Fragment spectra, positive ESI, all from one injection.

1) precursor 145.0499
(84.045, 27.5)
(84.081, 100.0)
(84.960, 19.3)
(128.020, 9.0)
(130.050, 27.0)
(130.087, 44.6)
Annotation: Fragments with one fitting formula: 84.045 C4H6NO+. Commonly read as 84.045 (glutamate or glutamine fragment), though other structures fit. RT 13 s.

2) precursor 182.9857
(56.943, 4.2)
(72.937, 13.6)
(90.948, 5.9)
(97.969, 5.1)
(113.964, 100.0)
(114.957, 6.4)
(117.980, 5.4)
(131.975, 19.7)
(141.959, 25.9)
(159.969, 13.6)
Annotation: Likely inorganic or metal-containing ion. RT 50 s.

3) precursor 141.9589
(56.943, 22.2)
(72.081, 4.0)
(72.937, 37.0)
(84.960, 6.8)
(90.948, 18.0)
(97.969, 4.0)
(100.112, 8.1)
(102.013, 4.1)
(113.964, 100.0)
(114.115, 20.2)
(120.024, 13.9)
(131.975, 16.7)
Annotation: Likely inorganic or metal-containing ion. RT 48 s.

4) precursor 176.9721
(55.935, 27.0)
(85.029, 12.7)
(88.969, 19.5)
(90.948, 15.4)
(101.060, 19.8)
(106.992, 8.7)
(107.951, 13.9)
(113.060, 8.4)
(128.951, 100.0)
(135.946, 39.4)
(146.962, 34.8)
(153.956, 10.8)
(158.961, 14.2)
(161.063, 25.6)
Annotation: Likely inorganic or metal-containing ion. RT 43 s.

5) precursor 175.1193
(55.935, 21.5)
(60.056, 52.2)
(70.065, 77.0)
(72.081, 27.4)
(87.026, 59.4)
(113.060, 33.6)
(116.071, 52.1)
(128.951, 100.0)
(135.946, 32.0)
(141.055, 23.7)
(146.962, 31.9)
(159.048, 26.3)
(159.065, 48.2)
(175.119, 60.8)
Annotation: The ion is C6H15N4O2+. Some main peaks are unassigned, so the spectrum may be mixed. RT 36 s.

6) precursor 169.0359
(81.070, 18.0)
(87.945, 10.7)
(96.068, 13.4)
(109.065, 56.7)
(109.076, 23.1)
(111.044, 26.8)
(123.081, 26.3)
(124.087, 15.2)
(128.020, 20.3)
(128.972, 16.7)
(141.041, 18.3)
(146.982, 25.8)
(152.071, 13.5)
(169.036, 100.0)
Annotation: Best ion formula, uncertain: C5H5N4O3+. The call may need more than this one scan. Some main peaks are unassigned, so the spectrum may be mixed. RT 55 s.

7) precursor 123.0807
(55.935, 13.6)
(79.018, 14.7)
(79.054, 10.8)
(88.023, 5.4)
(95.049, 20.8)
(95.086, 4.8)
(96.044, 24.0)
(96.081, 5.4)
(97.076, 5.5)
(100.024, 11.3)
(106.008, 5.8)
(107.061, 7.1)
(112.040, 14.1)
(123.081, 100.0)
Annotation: The ion is C8H11O+. May be an in-source fragment. RT 55 s.

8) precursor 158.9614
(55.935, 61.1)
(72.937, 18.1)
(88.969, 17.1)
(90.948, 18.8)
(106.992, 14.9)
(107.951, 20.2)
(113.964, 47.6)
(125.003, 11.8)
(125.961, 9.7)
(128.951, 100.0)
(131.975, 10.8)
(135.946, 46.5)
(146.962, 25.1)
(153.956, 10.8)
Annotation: Likely inorganic or metal-containing ion. RT 29 s.

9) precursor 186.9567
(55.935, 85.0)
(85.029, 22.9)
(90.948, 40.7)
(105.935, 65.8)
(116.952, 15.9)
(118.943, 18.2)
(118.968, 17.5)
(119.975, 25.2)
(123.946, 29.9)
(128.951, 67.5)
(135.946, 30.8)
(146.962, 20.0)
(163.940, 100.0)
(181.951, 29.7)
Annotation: Likely inorganic or metal-containing ion. RT 35 s.

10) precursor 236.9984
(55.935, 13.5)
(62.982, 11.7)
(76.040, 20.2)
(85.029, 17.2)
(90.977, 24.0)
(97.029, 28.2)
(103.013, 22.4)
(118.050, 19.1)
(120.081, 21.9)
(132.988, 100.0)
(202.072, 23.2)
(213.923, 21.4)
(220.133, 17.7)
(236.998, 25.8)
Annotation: No annotation. RT 38 s.

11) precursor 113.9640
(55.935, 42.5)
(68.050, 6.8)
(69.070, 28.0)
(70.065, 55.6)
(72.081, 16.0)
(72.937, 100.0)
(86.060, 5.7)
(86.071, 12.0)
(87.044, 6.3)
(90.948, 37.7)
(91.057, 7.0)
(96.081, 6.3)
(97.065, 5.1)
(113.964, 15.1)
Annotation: Likely iron adduct ion: FeC2H4NO+. RT 50 s.

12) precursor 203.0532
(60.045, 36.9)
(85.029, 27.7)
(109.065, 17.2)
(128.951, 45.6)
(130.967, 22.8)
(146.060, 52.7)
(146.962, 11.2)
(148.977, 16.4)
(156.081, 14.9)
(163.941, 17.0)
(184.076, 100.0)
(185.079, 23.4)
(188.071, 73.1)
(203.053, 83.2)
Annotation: Fragments with one fitting formula: 60.045 C2H6NO+. RT 57 s.

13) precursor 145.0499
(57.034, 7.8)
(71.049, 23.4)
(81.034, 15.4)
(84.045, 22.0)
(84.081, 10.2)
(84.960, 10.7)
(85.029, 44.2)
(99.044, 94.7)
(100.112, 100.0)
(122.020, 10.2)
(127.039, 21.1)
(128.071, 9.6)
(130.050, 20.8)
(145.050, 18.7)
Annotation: Mass differences fit H2O to 127.039, CH2O2 to 99.044, C2H4O2 to 85.029, C2H2O3 to 71.049. Fragments with one fitting formula: 127.039 C6H7O3+, 99.044 C5H7O2+, 85.029 C4H5O2+, 84.045 C4H6NO+, 81.034 C5H5O+, 71.049 C4H7O+, 57.034 C3H5O+. Commonly read as 84.045 (glutamate or glutamine fragment), though other structures fit. RT 45 s.

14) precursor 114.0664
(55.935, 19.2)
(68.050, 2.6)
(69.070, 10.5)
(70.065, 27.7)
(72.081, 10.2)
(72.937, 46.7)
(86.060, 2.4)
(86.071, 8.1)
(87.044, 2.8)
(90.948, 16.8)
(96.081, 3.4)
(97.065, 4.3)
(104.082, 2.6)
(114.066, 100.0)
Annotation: Best ion formula, uncertain: C4H8N3O+. RT 41 s.

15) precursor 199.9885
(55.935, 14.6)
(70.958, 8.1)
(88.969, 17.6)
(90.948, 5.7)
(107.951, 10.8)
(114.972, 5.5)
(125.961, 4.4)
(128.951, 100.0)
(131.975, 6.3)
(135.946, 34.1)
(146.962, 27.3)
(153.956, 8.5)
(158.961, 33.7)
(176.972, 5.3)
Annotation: Likely inorganic or metal-containing ion. RT 36 s.

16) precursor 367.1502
(85.029, 10.9) = C4H5O2+
(130.066, 10.4) = C9H8N+
(132.081, 22.9) = C9H10N+
(144.081, 16.4) = C10H10N+
(146.060, 28.9) = C9H8NO+
(156.081, 18.1) = C11H10N+
(188.071, 100.0) = C11H10NO2+
(189.075, 12.2)
(205.098, 16.7) = C11H13N2O2+
(229.097, 24.0) = C13H13N2O2+
(230.081, 21.1) = C13H12NO3+
(247.108, 11.5) = C13H15N2O3+
(258.112, 12.4) = C15H16NO3+
(332.114, 8.6) = C17H18NO6+ loss of H2O + NH3
Annotation: [M+H]+ of C17H22N2O7; best candidate, uncertain: Tryptophan 2-C-mannoside, NC(Cc1c(C2OC(CO)C(O)C(O)C2O)[nH]c2ccccc12)C(=O)O. RT 46 s.
Structure candidates for C17H22N2O7 [M+H]+, most likely first: Tryptophan 2-C-mannoside, NC(Cc1c(C2OC(CO)C(O)C(O)C2O)[nH]c2ccccc12)C(=O)O (51%); 1-beta-D-Glucopyranosyl-L-tryptophan, NC(Cc1cn(C2OC(CO)C(O)C(O)C2O)c2ccccc12)C(=O)O (17%); none of these (32%)

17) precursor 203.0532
(60.081, 6.5)
(82.945, 2.3)
(85.029, 44.3) = C4H5O2+
(116.071, 2.0)
(145.050, 6.8) = C6H9O4+ loss of H3NaO2
(203.053, 100.0) = C6H12NaO6+ precursor
Annotation: Best ion formula, uncertain: C6H12NaO6+. RT 14 s.

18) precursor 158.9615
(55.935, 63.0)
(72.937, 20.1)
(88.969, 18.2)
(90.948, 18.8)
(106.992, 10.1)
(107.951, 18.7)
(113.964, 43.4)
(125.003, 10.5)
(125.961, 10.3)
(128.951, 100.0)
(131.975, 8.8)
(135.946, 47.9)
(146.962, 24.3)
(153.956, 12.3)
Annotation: Likely inorganic or metal-containing ion. RT 51 s.

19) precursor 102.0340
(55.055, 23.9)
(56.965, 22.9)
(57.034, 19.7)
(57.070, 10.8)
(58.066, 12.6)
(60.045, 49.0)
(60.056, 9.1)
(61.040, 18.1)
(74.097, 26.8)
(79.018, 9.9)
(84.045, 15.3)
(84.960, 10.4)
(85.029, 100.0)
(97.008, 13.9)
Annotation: Unassigned. RT 48 s.

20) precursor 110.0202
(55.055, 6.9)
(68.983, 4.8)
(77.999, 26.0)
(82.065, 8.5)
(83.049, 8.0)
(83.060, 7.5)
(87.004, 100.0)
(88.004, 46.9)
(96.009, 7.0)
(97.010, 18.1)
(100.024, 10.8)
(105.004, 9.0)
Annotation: Likely magnesium adduct ion: MgC2H4N3O+. RT 53 s.

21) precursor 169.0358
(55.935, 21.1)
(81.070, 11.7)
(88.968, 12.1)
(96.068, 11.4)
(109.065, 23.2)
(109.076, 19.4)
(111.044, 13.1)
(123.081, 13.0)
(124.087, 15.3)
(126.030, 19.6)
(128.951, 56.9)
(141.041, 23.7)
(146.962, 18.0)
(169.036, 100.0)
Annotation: Best ion formula, uncertain: C5H5N4O3+. Some main peaks are unassigned, so the spectrum may be mixed. RT 44 s.

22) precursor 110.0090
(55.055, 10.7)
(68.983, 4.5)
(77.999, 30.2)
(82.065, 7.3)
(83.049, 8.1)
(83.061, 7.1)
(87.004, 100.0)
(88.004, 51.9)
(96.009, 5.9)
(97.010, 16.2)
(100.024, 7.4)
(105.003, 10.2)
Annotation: Likely magnesium adduct ion: MgC3H4NO2+. This scan alone may not settle the call. RT 53 s.

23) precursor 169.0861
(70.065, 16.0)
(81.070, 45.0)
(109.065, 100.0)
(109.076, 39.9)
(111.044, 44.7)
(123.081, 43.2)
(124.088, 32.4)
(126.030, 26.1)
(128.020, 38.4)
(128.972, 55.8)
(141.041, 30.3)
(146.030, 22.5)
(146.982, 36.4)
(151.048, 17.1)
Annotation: Mass differences fit CH2O2 to 123.081, C2H4O2 to 109.065. Fragments with one fitting formula: 124.088 C6H10N3+, 123.081 C8H11O+, 111.044 C6H7O2+, 109.076 C6H9N2+, 109.065 C7H9O+, 81.070 C6H9+. RT 57 s.

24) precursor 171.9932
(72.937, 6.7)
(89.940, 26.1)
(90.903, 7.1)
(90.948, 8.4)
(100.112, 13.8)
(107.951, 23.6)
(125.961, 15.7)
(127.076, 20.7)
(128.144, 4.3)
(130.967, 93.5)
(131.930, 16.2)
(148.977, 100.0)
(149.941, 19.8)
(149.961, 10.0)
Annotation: Likely inorganic or metal-containing ion. RT 53 s.

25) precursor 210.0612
(60.081, 6.8)
(129.019, 100.0) = C5H5O4+ loss of CH7NO3
(139.003, 30.4)
(147.029, 35.1) = C5H7O5+ loss of CH5NO2
(151.076, 13.4)
(157.013, 46.0) = C6H5O5+ loss of 2 H2O + NH3
(165.091, 13.6)
(175.024, 16.1) = C6H7O6+ loss of H2O + NH3
(187.046, 8.7)
(187.917, 18.4)
(193.087, 11.9)
(193.907, 7.2)
(205.056, 7.5)
(205.928, 7.1)
Annotation: [M+NH4]+ of C6H8O7, probably Citric acid, O=C(O)CC(O)(CC(=O)O)C(=O)O. Likely class: Carboxylic acids and derivatives. RT 49 s.
Structure candidates for C6H8O7 [M+NH4]+, most likely first: Citric acid, O=C(O)CC(O)(CC(=O)O)C(=O)O (88%); none of these (12%)

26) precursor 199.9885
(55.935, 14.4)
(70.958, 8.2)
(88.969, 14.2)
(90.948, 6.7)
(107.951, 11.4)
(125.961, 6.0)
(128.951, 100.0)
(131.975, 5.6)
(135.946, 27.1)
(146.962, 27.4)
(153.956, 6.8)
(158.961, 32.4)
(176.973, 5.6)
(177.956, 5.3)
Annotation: Likely inorganic or metal-containing ion. RT 53 s.

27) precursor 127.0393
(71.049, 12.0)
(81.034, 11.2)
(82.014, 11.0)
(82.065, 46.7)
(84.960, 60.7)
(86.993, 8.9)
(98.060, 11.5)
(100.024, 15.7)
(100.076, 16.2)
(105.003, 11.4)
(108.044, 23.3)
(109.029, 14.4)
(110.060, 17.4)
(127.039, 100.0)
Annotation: The ion is C6H7O3+. This scan alone may not settle the call. Some main peaks are unassigned, so the spectrum may be mixed. RT 44 s.

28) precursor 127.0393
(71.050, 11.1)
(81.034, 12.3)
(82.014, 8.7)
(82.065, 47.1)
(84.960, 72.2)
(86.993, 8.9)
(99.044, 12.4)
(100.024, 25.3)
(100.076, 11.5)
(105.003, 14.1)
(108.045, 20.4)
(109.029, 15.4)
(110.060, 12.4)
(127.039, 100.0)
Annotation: Best ion formula, uncertain: C6H7O3+. This scan alone may not settle the call. Some main peaks are unassigned, so the spectrum may be mixed. RT 56 s.

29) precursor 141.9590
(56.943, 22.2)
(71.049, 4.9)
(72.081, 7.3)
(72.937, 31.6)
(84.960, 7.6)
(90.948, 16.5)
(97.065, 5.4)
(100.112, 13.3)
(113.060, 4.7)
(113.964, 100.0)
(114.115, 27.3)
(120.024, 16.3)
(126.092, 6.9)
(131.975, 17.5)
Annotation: Likely inorganic or metal-containing ion. RT 37 s.

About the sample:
Sample origin: Homo sapiens
Mass spectrometer: Q Exactive
Study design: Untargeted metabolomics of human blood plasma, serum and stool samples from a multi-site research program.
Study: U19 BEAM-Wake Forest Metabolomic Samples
Keywords: Serum, Plasma, Fecal
